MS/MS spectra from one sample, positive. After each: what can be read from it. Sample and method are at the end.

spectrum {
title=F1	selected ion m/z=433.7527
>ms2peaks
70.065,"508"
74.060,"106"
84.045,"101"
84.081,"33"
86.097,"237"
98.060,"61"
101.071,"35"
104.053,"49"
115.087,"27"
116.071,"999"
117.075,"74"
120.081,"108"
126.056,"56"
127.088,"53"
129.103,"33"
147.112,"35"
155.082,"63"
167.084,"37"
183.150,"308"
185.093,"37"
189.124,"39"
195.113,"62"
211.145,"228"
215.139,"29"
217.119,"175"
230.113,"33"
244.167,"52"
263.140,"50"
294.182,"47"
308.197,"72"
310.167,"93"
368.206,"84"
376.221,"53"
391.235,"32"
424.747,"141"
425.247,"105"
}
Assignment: By mass alone: 127.088 C6H11N2O+, 116.071 C5H10NO2+, 86.097 C5H12N+, 84.045 C4H6NO+, 74.060 C3H8NO+, 70.065 C4H8N+. tR 4.5 min.

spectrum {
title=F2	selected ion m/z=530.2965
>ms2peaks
70.065,"509" "C4H8N+"
71.068,"39"
86.096,"37" "C5H12N+"
98.059,"31" "C5H8NO+"
104.053,"38"
110.071,"32" "C5H8N3+"
116.070,"30" "C5H10NO2+"
120.081,"299"
127.086,"210" "C6H11N2O+"
130.066,"21"
141.102,"121" "C7H13N2O+"
142.106,"17"
155.082,"301" "C7H11N2O2+"
165.067,"24"
169.097,"113" "C8H13N2O2+"
169.133,"20"
183.149,"64"
217.134,"98" "C13H17N2O+"
229.155,"680" "C11H21N2O3+"
230.159,"92"
240.172,"28" "C12H22N3O2+"
245.128,"89" "C14H17N2O2+"
252.135,"19"
269.150,"27"
282.130,"21"
284.139,"57" "C16H18N3O2+"
286.177,"206" "C13H24N3O4+"
287.179,"35"
302.149,"27" "C16H20N3O3+"
383.230,"43" "C18H31N4O5+"
408.234,"46"
528.285,"146"
530.296,"999" "C27H40N5O6+ (precursor)"
}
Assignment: Tentatively CCC(C)C(NC(=O)C1CCCN1C(=O)CNC(=O)C1CCCN1C(=O)C(N)Cc1ccccc1)C(=O)O or a related isomer (C27H39N5O6, [M+H]+). Likely class: Polypeptides. tR 4.5 min.
Chance of each structure for C27H39N5O6 [M+H]+: CCC(C)C(NC(=O)C1CCCN1C(=O)CNC(=O)C1CCCN1C(=O)C(N)Cc1ccccc1)C(=O)O 0.26; CC(C)CC(NC(=O)C1CCCN1C(=O)CNC(=O)C1CCCN1C(=O)C(N)Cc1ccccc1)C(=O)O (in silico) 0.06; something else 0.68

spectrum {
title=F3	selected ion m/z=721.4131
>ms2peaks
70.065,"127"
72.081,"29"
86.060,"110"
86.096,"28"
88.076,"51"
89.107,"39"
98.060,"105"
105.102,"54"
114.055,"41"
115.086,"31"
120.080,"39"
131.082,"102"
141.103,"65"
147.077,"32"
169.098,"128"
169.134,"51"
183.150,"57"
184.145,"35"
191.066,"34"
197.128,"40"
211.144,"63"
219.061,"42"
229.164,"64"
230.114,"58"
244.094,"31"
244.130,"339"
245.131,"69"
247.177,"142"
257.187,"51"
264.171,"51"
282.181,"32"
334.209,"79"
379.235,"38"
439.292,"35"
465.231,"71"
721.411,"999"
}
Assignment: By mass alone: 115.086 C5H11N2O+, 114.055 C5H8NO2+, 105.102 C4H13N2O+, 89.107 C4H13N2+, 88.076 C4H10NO+, 86.096 C5H12N+, 86.060 C4H8NO+, 72.081 C4H10N+, 70.065 C4H8N+. tR 4.5 min.

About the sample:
Source: Burkholderia
Acquired on: impact
Strain: Burkholderia ambifaria H14274
Extract: solid-phase extraction
Medium: LB
Treatment: untreated control
Study: Burkholderia trimethoprim LB
Tags: Burkholderia, Trimethoprim
